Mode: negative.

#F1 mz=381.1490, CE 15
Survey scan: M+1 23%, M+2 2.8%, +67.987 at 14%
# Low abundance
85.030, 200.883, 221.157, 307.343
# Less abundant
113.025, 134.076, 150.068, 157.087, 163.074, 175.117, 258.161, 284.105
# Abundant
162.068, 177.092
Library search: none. No formula scored well. Observed at 7.5 min.

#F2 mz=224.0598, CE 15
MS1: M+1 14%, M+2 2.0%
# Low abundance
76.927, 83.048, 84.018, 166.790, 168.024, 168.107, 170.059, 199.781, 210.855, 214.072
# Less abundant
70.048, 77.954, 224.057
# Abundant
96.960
Ion C7H14NO5S-, likely [M-H]- of C7H15NO5S; structure open. This scan alone may not settle the call. Estimated probability 0.75. Observed at 7.7 min.
Peak formulas, by exact mass: 96.960 = HO4S-

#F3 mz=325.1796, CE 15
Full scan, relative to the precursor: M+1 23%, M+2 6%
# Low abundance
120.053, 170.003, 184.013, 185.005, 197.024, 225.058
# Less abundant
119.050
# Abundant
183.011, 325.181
Likely iron adduct ion: FeC12H33N2O4-. Estimated probability 0.54. Observed at 7.8 min.

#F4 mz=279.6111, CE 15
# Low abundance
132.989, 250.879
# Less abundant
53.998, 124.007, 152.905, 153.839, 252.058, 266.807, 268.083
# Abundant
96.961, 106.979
Reads as multiply charged ion. This ion alone may not settle the call. Estimated probability 0.90. Observed at 8.0 min.

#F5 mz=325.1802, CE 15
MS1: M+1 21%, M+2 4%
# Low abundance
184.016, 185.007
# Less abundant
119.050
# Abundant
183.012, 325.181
Likely iron adduct ion: FeC12H33N2O4-. Estimated probability 0.54. Observed at 8.2 min.

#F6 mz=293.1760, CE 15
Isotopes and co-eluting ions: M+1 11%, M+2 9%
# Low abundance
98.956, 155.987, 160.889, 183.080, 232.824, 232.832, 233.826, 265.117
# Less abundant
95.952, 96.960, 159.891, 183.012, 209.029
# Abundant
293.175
Ion formula probably C17H25O4-. This scan alone may not settle the call. Some main peaks are unassigned, so the spectrum may be mixed. Observed at 8.1 min.

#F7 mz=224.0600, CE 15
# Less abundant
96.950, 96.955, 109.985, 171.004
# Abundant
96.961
Ion formula probably C7H14NO5S-. This scan alone may not settle the call. Some main peaks are unassigned, so the spectrum may be mixed. Observed at 8.1 min.

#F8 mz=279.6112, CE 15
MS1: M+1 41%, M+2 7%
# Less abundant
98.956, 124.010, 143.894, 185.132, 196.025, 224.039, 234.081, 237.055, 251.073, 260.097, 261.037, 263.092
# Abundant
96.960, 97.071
Reads as multiply charged ion. This ion alone may not settle the call. Estimated probability 0.90. Observed at 7.8 min.

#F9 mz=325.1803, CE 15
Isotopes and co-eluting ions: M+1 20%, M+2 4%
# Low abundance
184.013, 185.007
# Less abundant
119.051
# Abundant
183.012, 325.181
Likely iron adduct ion: FeC12H33N2O4-. Estimated probability 0.54. Observed at 8.1 min.

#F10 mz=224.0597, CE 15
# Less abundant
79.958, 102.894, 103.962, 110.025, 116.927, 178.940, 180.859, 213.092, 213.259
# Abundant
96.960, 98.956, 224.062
Reads as inorganic or metal-containing ion. Estimated probability 0.80. Observed at 7.9 min.

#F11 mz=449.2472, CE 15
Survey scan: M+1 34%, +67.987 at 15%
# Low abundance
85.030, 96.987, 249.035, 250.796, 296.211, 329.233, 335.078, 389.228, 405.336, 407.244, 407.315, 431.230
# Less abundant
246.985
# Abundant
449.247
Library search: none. No formula scored well. Mass differences fit C2H4O2 to 389.228. Observed at 8.3 min.

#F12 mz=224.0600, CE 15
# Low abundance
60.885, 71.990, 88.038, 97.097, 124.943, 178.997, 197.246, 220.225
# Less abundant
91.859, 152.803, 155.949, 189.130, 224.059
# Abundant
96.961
Reads as multiply charged ion. This ion alone may not settle the call. Estimated probability 0.90. Observed at 7.6 min.

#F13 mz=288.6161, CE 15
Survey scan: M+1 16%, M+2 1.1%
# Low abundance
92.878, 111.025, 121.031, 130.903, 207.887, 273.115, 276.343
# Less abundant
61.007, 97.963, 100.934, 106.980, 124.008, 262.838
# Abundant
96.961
Reads as multiply charged ion. This ion alone may not settle the call. Estimated probability 0.90. Observed at 8.2 min.

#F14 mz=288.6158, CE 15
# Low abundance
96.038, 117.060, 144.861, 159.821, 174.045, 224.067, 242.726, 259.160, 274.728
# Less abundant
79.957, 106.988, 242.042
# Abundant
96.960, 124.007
Reads as multiply charged ion. This ion alone may not settle the call. Estimated probability 0.90. Observed at 8.0 min.

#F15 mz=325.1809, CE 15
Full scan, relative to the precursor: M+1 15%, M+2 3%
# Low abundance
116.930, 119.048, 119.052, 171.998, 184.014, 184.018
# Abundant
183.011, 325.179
Likely iron adduct ion: FeC12H33N2O4-. Estimated probability 0.54. Observed at 8.4 min.

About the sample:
Instrument: Waters SYNAPT G2-S
